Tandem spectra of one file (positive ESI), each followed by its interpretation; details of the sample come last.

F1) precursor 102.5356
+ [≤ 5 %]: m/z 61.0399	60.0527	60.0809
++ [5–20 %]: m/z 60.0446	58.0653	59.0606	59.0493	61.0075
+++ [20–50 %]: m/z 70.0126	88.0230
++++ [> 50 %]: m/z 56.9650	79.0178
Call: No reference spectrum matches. No confident formula. The spectrum may be mixed. It comes off at 5.2 min. CE 40.

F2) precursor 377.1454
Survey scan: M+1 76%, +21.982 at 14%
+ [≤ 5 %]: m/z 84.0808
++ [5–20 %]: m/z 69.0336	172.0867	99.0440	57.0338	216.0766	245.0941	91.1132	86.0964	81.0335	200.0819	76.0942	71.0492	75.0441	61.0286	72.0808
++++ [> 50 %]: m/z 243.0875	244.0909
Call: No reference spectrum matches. No confident formula. Fragments with one fitting formula: 172.0867 C10H10N3+, 99.0440 C5H7O2+, 86.0964 C5H12N+, 81.0335 C5H5O+, 75.0441 C3H7O2+, 72.0808 C4H10N+, 71.0492 C4H7O+, 69.0336 C4H5O+, 61.0286 C2H5O2+, 57.0338 C3H5O+. It comes off at 5.2 min. CE 40.

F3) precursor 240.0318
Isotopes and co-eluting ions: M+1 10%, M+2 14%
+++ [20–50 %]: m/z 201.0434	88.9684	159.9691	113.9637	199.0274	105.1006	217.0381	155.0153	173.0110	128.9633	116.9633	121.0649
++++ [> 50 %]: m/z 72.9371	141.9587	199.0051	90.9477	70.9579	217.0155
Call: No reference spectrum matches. No confident formula. Fragments with one fitting formula: 121.0649 C8H9O+. It comes off at 5.2 min. CE 40.

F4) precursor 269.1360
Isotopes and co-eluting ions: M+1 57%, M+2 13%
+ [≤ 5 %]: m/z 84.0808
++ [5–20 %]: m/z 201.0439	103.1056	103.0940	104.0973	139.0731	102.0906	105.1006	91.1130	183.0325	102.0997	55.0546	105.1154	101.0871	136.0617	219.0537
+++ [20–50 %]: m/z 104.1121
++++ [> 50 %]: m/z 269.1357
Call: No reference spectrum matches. No confident formula. Fragments with one fitting formula: 136.0617 C5H6N5+, 84.0808 C5H10N+, 55.0546 C4H7+. It comes off at 5.2 min. CE 40.

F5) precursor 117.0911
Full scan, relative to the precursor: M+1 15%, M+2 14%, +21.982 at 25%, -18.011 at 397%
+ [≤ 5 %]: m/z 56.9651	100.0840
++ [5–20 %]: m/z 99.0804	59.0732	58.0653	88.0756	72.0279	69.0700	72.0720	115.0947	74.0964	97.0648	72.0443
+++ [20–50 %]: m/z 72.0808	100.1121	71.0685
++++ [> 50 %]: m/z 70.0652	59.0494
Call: Possibly a dimer of the ion at 59.0494. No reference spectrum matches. No confident formula. Precursor loses H2O to 99.0804. Fragments with one fitting formula: 99.0804 C6H11O+, 88.0756 C4H10NO+, 72.0808 C4H10N+, 72.0443 C3H6NO+, 70.0652 C4H8N+, 69.0700 C5H9+, 59.0494 C3H7O+, 58.0653 C3H8N+. It comes off at 5.2 min. CE 40.

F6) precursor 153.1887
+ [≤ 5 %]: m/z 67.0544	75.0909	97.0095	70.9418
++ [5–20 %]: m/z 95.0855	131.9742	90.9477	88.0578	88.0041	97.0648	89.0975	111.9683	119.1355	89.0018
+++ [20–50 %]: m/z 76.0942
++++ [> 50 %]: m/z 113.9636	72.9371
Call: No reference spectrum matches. No confident formula. The spectrum may be mixed. It comes off at 5.1 min. CE 40.

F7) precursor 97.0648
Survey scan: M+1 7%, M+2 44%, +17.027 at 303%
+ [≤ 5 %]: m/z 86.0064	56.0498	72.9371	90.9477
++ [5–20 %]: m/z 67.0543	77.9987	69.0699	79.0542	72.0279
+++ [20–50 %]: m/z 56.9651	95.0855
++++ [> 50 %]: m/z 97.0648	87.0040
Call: Ion formula C6H9O+; adduct and structure open. It comes off at 5.1 min. CE 40.

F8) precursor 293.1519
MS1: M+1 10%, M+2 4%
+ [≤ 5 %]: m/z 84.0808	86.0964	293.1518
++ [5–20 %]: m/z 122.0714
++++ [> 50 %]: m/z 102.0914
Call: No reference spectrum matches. No confident formula. Fragments with one fitting formula: 122.0714 C6H8N3+, 102.0914 C5H12NO+. It comes off at 5.1 min. CE 40.

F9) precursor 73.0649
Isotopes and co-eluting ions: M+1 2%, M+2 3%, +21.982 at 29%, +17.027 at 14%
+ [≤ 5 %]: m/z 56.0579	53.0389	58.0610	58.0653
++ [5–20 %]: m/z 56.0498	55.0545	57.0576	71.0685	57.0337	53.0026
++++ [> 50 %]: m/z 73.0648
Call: C4H9O+; most likely C4H8O as [M+H]+. No structure assigned. It comes off at 5.2 min. CE 40.

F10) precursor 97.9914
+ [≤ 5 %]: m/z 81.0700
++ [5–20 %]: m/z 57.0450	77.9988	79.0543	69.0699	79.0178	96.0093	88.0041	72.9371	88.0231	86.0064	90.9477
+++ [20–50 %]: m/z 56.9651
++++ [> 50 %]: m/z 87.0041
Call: Likely magnesium adduct ion: MgC2H4NS+. Confidence 0.91. The spectrum may be mixed. It comes off at 5.1 min. CE 40.

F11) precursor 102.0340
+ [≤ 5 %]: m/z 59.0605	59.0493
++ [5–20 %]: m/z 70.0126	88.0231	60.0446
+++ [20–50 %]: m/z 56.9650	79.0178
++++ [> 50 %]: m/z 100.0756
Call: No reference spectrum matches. No confident formula. It comes off at 5.2 min. CE 40.

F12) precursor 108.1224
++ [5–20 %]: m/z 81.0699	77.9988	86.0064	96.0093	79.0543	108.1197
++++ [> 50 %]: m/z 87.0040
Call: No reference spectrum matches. No confident formula. The spectrum may be mixed. It comes off at 5.2 min. CE 40.

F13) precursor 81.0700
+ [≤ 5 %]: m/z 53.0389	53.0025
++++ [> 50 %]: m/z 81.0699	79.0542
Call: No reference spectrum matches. No confident formula. Fragments with one fitting formula: 79.0542 C6H7+, 53.0389 C4H5+. The spectrum may be mixed. It comes off at 5.2 min. CE 40.

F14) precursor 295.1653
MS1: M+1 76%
+ [≤ 5 %]: m/z 84.0808	86.0964	127.0679
+++ [20–50 %]: m/z 103.0947
++++ [> 50 %]: m/z 102.0914
Call: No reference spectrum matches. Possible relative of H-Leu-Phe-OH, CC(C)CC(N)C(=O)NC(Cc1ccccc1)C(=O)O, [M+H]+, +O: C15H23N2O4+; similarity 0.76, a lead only. No confident formula. Fragments with one fitting formula: 102.0914 C5H12NO+. It comes off at 5.2 min. CE 40.

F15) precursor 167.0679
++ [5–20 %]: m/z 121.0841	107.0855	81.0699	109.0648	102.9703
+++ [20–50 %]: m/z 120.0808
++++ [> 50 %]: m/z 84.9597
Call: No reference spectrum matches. No confident formula. Fragments with one fitting formula: 81.0699 C6H9+. The spectrum may be mixed. It comes off at 5.2 min. CE 40.

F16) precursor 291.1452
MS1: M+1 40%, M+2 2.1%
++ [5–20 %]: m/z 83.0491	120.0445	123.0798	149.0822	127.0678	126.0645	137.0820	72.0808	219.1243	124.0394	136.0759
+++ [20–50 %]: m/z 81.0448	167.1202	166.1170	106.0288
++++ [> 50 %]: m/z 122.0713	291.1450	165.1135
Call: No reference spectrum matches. No confident formula. Fragments with one fitting formula: 165.1135 C8H13N4+, 149.0822 C7H9N4+, 137.0820 C6H9N4+, 136.0759 C8H10NO+, 124.0394 C6H6NO2+, 122.0713 C6H8N3+, 83.0491 C5H7O+, 81.0448 C4H5N2+, 72.0808 C4H10N+. It comes off at 5.1 min. CE 40.

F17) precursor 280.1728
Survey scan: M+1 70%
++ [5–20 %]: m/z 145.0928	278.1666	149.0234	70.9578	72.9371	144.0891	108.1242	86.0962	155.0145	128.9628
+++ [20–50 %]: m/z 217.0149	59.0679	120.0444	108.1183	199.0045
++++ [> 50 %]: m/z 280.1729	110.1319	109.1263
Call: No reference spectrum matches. No confident formula. Fragments with one fitting formula: 86.0962 C5H12N+. It comes off at 5.2 min. CE 40.

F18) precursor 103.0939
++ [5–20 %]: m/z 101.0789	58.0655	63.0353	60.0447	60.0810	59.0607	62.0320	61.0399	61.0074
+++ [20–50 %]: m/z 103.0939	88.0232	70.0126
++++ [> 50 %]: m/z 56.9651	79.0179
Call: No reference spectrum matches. No confident formula. The spectrum may be mixed. It comes off at 5.2 min. CE 40.

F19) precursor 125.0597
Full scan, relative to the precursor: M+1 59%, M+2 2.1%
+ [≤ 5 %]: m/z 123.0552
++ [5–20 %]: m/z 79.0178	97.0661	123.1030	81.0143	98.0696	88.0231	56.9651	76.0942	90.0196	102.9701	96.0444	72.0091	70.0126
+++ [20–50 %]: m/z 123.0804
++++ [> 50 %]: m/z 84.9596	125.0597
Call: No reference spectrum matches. No confident formula. Precursor loses C2H6O to 79.0178. Fragments with one fitting formula: 96.0444 C5H6NO+, 79.0178 C5H3O+. It comes off at 5.1 min. CE 40.

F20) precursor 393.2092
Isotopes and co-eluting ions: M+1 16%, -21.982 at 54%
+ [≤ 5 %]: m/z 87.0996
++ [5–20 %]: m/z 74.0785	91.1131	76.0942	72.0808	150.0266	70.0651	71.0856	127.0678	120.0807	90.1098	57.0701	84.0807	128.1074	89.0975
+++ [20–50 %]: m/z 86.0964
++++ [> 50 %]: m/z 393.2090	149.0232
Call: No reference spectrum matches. No confident formula. Fragments with one fitting formula: 128.1074 C7H14NO+, 120.0807 C8H10N+, 86.0964 C5H12N+, 84.0807 C5H10N+, 72.0808 C4H10N+, 71.0856 C5H11+, 70.0651 C4H8N+, 57.0701 C4H9+. It comes off at 5.1 min. CE 40.

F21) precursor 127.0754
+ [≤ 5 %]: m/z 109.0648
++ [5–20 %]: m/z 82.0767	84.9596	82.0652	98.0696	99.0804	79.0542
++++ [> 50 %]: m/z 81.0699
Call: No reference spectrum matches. No confident formula. Precursor loses CH2O2 to 81.0699. Fragments with one fitting formula: 99.0804 C6H11O+, 82.0652 C5H8N+, 81.0699 C6H9+, 79.0542 C6H7+. The spectrum may be mixed. It comes off at 5.2 min. CE 40.

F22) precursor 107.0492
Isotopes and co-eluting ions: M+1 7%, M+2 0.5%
+ [≤ 5 %]: m/z 105.1103	61.0755	60.0447	53.0389 [C4H5+ (loss of C3H2O)]	80.0576	81.0700	85.0067	64.0416	95.0490	63.0353	65.0477	77.0011
++ [5–20 %]: m/z 86.0063	105.1006
+++ [20–50 %]: m/z 79.0542 [C6H7+ (loss of CO)]
++++ [> 50 %]: m/z 107.0491 [C7H7O+ precursor]
Call: Ion formula probably C7H7O+. Confidence 0.64. It comes off at 5.2 min. CE 40.

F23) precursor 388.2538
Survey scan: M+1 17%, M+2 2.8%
+ [≤ 5 %]: m/z 87.0440 [C4H7O2+]
++ [5–20 %]: m/z 90.0630
+++ [20–50 %]: m/z 133.0859 [C6H13O3+ (piece *CCOCCOCCO)]
++++ [> 50 %]: m/z 89.0596 [C4H9O2+ (piece *CCOCCO)]
Call: Likely Octaethylene glycol, OCCOCCOCCOCCOCCOCCOCCOCCO (C16H34O9, [M+NH4]+). Likely class: Organooxygen compounds. Confidence 0.89. It comes off at 5.1 min. CE 40.
Structure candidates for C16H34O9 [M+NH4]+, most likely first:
- Octaethylene glycol, OCCOCCOCCOCCOCCOCCOCCOCCO: 89%
- none of these: 11%

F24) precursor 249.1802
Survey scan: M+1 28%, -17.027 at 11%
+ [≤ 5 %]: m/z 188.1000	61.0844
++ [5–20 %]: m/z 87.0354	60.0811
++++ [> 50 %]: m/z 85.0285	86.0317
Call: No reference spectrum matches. No confident formula. Fragments with one fitting formula: 60.0811 C3H10N+. It comes off at 5.1 min. CE 40.

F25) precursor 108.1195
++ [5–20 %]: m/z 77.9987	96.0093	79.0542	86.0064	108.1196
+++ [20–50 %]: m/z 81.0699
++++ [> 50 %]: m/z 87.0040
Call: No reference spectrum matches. No confident formula. The spectrum may be mixed. It comes off at 5.2 min. CE 40.

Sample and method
Organism or sample type: Caenorhabditis elegans
Run details: extract: Unfractionated; method: positive mode; treatment: heat shock
Data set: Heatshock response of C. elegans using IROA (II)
